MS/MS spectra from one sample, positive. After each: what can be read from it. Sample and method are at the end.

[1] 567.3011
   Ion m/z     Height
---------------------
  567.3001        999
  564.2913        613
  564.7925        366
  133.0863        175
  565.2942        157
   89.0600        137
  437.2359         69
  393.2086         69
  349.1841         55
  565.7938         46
Low-mass fragments fit 89.0600 C4H9O2+. Formula: undetermined. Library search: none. Retention 4.4 min.

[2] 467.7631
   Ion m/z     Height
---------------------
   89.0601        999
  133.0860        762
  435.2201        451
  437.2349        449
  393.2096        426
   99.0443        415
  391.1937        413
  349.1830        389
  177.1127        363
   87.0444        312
Low-mass fragments fit 99.0443 C5H7O2+, 89.0601 C4H9O2+, 87.0444 C4H7O2+. Formula: undetermined. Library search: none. Retention 4.4 min.

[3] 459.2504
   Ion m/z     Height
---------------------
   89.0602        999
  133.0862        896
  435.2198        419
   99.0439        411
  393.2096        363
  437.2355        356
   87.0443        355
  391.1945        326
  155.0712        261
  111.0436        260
Low-mass fragments fit 99.0439 C5H7O2+, 89.0602 C4H9O2+, 87.0443 C4H7O2+. Formula: undetermined. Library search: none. Retention 4.4 min.

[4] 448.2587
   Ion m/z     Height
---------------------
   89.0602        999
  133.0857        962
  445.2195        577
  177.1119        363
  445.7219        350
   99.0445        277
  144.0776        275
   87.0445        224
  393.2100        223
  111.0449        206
Low-mass fragments fit 99.0445 C5H7O2+, 89.0602 C4H9O2+, 87.0445 C4H7O2+. Formula: undetermined. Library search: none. Retention 4.4 min.

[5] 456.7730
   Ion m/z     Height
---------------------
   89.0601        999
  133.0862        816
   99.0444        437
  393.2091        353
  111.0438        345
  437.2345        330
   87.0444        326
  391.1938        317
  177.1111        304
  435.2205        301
Low-mass fragments fit 111.0438 C6H7O2+, 99.0444 C5H7O2+, 89.0601 C4H9O2+, 87.0444 C4H7O2+. Formula: undetermined. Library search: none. Retention 4.4 min.

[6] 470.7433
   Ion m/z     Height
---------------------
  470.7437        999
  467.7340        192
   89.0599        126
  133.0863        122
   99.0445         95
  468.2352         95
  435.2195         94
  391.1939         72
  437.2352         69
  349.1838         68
Low-mass fragments fit 99.0445 C5H7O2+, 89.0599 C4H9O2+. Formula: undetermined. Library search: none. Retention 4.4 min.

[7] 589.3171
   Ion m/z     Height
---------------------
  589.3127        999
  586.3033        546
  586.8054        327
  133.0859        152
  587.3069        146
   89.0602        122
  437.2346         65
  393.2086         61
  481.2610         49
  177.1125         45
Low-mass fragments fit 89.0602 C4H9O2+. Formula: undetermined. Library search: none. Retention 4.5 min.

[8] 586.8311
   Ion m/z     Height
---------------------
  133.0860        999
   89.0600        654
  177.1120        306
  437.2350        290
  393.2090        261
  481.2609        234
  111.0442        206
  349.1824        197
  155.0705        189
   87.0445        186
Low-mass fragments fit 111.0442 C6H7O2+, 89.0600 C4H9O2+, 87.0445 C4H7O2+. Formula: undetermined. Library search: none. Retention 4.5 min.

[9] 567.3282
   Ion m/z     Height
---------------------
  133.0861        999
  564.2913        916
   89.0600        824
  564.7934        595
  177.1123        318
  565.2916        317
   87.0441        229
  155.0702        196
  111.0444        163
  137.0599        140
Low-mass fragments fit 137.0599 C8H9O2+, 111.0444 C6H7O2+, 89.0600 C4H9O2+, 87.0441 C4H7O2+. Formula: undetermined. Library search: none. Retention 4.5 min.

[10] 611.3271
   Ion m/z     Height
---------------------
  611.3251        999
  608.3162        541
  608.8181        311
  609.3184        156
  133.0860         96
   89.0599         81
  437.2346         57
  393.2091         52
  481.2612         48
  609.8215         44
Low-mass fragments fit 89.0599 C4H9O2+. Formula: undetermined. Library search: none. Retention 4.5 min.

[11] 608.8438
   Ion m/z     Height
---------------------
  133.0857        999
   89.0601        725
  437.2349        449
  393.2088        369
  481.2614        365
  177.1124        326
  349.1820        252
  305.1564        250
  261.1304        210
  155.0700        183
Low-mass fragments fit 89.0601 C4H9O2+. Formula: undetermined. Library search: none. Retention 4.5 min.

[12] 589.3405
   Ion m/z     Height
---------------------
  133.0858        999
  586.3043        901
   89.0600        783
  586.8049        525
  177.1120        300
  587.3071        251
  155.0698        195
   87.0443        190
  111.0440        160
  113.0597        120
Low-mass fragments fit 113.0597 C6H9O2+, 111.0440 C6H7O2+, 89.0600 C4H9O2+, 87.0443 C4H7O2+. Formula: undetermined. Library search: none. Retention 4.5 min.

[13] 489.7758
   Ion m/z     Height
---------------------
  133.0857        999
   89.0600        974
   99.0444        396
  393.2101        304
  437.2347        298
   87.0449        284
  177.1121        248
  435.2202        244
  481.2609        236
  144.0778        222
Low-mass fragments fit 99.0444 C5H7O2+, 89.0600 C4H9O2+. Formula: undetermined. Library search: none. Retention 4.5 min.

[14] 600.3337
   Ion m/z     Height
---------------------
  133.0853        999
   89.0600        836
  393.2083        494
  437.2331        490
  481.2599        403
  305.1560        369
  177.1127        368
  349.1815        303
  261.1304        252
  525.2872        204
Low-mass fragments fit 89.0600 C4H9O2+. Formula: undetermined. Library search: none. Retention 4.5 min.

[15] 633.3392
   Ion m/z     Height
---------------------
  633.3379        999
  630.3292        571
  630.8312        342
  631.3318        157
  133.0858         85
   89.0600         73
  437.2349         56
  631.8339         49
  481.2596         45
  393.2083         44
Low-mass fragments fit 89.0600 C4H9O2+. Formula: undetermined. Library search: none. Retention 4.5 min.

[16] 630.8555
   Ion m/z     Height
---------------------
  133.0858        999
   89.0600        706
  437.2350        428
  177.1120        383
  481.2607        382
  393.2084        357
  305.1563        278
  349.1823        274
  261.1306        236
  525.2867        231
Low-mass fragments fit 89.0600 C4H9O2+. Formula: undetermined. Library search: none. Retention 4.5 min.

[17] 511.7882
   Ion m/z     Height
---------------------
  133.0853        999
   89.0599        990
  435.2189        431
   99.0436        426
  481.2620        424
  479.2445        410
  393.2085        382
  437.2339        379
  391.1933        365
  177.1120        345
Low-mass fragments fit 89.0599 C4H9O2+. Formula: undetermined. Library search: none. Retention 4.5 min.

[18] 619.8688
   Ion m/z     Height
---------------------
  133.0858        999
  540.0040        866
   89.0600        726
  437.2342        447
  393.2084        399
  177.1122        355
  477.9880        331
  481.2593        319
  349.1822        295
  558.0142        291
Low-mass fragments fit 89.0600 C4H9O2+. Formula: undetermined. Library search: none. Retention 4.5 min.

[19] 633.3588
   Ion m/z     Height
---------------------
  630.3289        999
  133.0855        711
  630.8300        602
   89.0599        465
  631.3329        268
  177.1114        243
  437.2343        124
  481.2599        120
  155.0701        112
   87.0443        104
Low-mass fragments fit 89.0599 C4H9O2+, 87.0443 C4H7O2+. Formula: undetermined. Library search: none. Retention 4.5 min.

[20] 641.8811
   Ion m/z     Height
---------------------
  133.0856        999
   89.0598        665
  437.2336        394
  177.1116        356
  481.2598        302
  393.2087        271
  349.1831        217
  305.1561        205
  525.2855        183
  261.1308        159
Low-mass fragments fit 89.0598 C4H9O2+. Formula: undetermined. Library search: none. Retention 4.5 min.

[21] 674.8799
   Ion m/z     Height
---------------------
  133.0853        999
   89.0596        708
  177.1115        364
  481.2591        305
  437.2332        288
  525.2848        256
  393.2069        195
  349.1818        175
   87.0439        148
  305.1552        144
Low-mass fragments fit 89.0596 C4H9O2+, 87.0439 C4H7O2+. Formula: undetermined. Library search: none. Retention 4.6 min.

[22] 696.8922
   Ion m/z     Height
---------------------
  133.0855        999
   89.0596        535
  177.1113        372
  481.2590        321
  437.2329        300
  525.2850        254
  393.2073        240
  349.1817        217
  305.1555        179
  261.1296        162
Low-mass fragments fit 89.0596 C4H9O2+. Formula: undetermined. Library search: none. Retention 4.6 min.

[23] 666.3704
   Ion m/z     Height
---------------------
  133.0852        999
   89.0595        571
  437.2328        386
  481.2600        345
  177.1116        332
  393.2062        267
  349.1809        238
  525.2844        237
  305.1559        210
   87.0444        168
Low-mass fragments fit 89.0595 C4H9O2+, 87.0444 C4H7O2+. Formula: undetermined. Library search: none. Retention 4.6 min.

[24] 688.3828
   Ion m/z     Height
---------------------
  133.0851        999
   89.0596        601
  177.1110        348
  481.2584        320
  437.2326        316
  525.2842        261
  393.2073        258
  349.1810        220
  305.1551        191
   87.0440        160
Low-mass fragments fit 89.0596 C4H9O2+, 87.0440 C4H7O2+. Formula: undetermined. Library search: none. Retention 4.6 min.

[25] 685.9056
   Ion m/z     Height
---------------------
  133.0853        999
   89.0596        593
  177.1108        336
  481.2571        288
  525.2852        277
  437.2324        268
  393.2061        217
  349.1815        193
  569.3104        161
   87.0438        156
Low-mass fragments fit 89.0596 C4H9O2+, 87.0438 C4H7O2+. Formula: undetermined. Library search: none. Retention 4.6 min.

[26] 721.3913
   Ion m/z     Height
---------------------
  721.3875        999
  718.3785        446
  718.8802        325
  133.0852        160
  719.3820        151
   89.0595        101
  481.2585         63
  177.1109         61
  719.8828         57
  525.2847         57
Low-mass fragments fit 89.0595 C4H9O2+. Formula: undetermined. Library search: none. Retention 4.6 min.

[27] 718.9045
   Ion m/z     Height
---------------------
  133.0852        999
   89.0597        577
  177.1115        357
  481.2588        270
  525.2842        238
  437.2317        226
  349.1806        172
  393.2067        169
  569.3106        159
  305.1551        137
Low-mass fragments fit 89.0597 C4H9O2+. Formula: undetermined. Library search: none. Retention 4.6 min.

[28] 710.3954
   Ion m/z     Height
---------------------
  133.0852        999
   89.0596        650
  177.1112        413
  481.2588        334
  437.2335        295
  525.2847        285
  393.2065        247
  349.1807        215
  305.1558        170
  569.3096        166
Low-mass fragments fit 89.0596 C4H9O2+. Formula: undetermined. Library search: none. Retention 4.6 min.

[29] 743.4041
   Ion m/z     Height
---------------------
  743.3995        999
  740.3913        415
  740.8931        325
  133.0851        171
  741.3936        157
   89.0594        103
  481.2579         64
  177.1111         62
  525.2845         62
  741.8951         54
Low-mass fragments fit 89.0594 C4H9O2+. Formula: undetermined. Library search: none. Retention 4.7 min.

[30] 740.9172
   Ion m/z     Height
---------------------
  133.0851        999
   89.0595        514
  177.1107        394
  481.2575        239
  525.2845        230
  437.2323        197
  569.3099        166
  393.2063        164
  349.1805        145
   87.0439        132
Low-mass fragments fit 89.0595 C4H9O2+, 87.0439 C4H7O2+. Formula: undetermined. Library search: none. Retention 4.7 min.

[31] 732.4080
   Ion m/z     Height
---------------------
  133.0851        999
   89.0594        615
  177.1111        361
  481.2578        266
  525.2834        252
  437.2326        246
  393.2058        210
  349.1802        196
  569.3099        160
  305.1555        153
Low-mass fragments fit 89.0594 C4H9O2+. Formula: undetermined. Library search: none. Retention 4.7 min.

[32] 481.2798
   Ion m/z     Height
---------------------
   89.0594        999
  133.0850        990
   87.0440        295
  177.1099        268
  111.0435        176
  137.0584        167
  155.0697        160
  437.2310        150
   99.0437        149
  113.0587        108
Low-mass fragments fit 89.0594 C4H9O2+, 87.0440 C4H7O2+. Formula: undetermined. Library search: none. Retention 4.7 min.

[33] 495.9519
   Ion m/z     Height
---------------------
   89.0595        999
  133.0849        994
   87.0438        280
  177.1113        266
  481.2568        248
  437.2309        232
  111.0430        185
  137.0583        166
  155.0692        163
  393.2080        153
Low-mass fragments fit 89.0595 C4H9O2+, 87.0438 C4H7O2+. Formula: undetermined. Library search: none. Retention 4.7 min.

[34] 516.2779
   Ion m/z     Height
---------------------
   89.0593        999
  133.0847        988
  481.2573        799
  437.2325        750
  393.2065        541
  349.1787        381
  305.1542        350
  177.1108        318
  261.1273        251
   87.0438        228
Low-mass fragments fit 89.0593 C4H9O2+, 87.0438 C4H7O2+. Formula: undetermined. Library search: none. Retention 4.7 min.

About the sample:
Species: Mus musculus
Mass spectrometer: maXis
Preparation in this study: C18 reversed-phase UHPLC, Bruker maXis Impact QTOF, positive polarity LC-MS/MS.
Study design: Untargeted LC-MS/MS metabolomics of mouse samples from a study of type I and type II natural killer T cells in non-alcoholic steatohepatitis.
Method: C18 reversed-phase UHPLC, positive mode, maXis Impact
Title: SEED - Role of type I and type II natural killer T (NKT) cells in NASH (Non-alcoholic steatohepatitis)
Keywords: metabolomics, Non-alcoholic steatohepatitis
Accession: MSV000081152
